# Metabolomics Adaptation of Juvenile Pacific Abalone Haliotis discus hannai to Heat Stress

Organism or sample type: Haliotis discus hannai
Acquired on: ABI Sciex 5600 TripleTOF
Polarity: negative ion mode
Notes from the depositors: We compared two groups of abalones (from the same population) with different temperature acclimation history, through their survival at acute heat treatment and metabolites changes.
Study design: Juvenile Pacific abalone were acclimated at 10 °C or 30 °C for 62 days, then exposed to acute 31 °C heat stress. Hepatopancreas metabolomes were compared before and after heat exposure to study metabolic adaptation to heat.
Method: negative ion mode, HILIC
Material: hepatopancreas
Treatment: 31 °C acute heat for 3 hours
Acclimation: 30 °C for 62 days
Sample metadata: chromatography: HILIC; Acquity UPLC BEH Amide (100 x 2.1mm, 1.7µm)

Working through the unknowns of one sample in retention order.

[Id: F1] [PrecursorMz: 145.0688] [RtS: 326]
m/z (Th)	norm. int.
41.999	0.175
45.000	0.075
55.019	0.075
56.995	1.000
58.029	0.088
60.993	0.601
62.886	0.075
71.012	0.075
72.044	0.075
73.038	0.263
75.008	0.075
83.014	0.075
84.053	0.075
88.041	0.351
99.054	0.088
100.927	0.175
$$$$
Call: By mass alone: 55.019 C3H3O-.

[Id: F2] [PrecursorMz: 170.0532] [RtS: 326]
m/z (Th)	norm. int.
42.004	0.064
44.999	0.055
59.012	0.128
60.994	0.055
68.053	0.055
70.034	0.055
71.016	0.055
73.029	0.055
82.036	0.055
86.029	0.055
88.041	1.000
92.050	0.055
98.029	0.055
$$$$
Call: By mass alone: 73.029 C3H5O2-.

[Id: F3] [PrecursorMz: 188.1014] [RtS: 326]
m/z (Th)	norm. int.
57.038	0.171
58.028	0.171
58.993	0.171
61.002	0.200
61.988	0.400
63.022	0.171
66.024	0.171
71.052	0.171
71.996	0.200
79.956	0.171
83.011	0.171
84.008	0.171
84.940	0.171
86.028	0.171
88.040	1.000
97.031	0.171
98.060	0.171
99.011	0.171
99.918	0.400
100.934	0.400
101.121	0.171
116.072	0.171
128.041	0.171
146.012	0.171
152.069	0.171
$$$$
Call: Unknown.

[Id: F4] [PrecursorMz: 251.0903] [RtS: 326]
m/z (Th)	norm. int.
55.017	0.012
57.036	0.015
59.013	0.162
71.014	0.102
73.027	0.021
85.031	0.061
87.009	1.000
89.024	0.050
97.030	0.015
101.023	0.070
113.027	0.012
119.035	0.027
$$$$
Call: By mass alone: 87.009 C3H3O3-, 85.031 C4H5O2-, 71.014 C3H3O2-, 59.013 C2H3O2-. Ranked ion formulas (unconfirmed): C7H16N4O4P- (100% of fragment height). If right, neutral C7H17N4O4P, [M-H]-.

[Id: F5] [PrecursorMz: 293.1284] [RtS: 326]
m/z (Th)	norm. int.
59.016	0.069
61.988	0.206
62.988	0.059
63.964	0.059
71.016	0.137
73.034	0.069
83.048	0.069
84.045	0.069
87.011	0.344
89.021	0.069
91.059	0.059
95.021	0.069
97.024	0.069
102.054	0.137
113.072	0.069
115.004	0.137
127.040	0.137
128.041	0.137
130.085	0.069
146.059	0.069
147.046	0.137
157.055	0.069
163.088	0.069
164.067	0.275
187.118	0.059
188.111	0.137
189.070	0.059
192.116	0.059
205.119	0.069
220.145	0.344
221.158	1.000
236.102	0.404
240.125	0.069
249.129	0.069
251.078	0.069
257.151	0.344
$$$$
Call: By mass alone: 115.004 C4H3O4-, 87.011 C3H3O3-, 71.016 C3H3O2-.

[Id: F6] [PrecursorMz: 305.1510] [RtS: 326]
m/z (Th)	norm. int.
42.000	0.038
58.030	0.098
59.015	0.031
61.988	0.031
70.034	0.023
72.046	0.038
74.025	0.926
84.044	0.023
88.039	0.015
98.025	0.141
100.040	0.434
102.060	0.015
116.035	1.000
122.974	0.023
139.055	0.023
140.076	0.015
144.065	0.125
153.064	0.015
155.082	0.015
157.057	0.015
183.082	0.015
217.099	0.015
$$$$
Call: By mass alone: 116.035 C4H6NO3-, 74.025 C2H4NO2-, 58.030 C2H4NO-.

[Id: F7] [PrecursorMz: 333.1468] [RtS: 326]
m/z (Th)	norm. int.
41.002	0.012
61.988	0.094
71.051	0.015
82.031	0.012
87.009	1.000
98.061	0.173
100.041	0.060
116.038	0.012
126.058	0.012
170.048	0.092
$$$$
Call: By mass alone: 100.041 C4H6NO2-, 87.009 C3H3O3-. Ranked ion formulas (unconfirmed): C14H25N2O5S- (100% of fragment height).

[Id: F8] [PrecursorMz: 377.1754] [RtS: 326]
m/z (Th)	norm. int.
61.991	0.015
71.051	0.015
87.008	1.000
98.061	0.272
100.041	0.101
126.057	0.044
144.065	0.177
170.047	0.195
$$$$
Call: By mass alone: 100.041 C4H6NO2-, 87.008 C3H3O3-.

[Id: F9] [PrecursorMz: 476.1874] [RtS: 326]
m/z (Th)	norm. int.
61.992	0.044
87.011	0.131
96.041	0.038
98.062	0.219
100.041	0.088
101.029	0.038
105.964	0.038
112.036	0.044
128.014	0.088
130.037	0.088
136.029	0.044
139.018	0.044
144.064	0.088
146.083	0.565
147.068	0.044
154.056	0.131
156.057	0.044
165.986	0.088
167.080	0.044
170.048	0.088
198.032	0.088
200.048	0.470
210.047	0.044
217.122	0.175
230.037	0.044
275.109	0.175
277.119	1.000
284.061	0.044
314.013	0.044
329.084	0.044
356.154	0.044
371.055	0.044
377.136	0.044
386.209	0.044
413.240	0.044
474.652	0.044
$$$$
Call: By mass alone: 146.083 C6H12NO3-, 100.041 C4H6NO2-, 87.011 C3H3O3-.

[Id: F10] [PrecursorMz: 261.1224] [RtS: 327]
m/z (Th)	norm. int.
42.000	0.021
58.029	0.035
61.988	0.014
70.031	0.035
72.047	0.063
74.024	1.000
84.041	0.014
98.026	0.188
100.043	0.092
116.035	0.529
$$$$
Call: Ranked ion formulas (unconfirmed): C14H17N2O3- (97% of fragment height). If right, neutral C14H18N2O3, [M-H]-. Under C14H17N2O3-: main product ions: 116.035 C4H6NO3-, 100.043 C4H6NO2-, 98.026 C4H4NO2-, 74.024 C2H4NO2-, 72.047 C3H6NO-.

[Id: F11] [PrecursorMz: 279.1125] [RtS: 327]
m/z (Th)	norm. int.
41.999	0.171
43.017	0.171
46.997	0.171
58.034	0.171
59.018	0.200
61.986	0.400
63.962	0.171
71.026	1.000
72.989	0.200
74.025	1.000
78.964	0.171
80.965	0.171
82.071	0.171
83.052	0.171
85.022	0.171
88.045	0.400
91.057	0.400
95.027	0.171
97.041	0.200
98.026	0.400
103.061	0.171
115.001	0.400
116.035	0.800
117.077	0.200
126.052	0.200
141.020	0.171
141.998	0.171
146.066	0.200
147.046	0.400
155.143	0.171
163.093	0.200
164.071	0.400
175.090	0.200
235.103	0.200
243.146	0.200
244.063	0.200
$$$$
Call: By mass alone: 116.035 C4H6NO3-, 98.026 C4H4NO2-, 74.025 C2H4NO2-, 71.026 C2H3N2O-.

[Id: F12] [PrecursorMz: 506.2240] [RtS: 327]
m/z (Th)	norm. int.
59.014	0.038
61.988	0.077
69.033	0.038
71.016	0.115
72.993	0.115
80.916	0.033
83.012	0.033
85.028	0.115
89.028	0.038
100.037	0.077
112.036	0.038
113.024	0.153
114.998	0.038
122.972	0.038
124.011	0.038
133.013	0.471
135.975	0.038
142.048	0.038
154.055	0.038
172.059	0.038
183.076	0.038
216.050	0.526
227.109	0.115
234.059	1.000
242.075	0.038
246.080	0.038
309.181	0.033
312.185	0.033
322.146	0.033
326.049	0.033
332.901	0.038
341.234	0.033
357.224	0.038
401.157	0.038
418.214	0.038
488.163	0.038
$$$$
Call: By mass alone: 72.993 C2HO3-, 71.016 C3H3O2-.

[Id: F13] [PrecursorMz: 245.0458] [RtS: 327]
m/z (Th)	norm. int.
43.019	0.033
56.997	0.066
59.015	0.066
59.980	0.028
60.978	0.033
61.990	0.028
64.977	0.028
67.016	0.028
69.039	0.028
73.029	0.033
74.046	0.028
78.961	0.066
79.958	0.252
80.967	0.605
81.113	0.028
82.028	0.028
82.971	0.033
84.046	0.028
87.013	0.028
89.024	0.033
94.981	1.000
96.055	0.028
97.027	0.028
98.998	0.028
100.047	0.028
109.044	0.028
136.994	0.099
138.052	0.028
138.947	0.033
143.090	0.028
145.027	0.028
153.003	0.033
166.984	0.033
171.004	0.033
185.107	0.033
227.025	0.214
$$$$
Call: By mass alone: 59.015 C2H3O2-. Ranked ion formulas (unconfirmed): C10H13O5S- (63% of fragment height).

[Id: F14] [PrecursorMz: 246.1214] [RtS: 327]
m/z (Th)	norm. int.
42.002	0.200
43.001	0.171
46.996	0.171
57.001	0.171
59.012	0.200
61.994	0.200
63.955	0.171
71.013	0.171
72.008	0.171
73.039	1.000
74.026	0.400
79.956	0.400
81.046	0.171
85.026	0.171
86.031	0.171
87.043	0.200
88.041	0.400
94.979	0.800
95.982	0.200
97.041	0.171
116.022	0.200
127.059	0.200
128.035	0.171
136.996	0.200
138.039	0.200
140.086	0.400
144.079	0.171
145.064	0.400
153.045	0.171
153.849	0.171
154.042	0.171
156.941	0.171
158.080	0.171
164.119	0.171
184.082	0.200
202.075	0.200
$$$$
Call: By mass alone: 88.041 C3H6NO2-, 71.013 C3H3O2-.

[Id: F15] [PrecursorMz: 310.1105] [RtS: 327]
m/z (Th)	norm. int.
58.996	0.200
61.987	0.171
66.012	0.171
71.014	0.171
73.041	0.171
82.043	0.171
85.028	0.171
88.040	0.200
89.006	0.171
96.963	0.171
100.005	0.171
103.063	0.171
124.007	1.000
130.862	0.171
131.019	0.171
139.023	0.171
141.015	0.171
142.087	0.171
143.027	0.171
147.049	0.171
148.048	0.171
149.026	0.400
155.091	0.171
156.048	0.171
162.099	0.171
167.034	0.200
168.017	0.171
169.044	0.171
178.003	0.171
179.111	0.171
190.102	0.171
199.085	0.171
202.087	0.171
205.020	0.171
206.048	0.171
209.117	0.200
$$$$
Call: By mass alone: 100.005 C3H2NO3-, 88.040 C3H6NO2-, 73.041 C2H5N2O-, 71.014 C3H3O2-.

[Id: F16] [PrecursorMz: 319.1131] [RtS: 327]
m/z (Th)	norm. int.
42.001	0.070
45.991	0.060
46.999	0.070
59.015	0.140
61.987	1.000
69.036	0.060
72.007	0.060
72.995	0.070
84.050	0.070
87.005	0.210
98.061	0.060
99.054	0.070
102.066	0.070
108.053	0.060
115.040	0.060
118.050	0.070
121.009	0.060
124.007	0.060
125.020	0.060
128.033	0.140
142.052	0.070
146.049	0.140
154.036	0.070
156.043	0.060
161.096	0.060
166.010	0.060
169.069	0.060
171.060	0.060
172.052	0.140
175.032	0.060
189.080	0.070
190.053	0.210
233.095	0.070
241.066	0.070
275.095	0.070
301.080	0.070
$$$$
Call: By mass alone: 72.995 C2HO3-, 69.036 C4H5O-, 59.015 C2H3O2-.
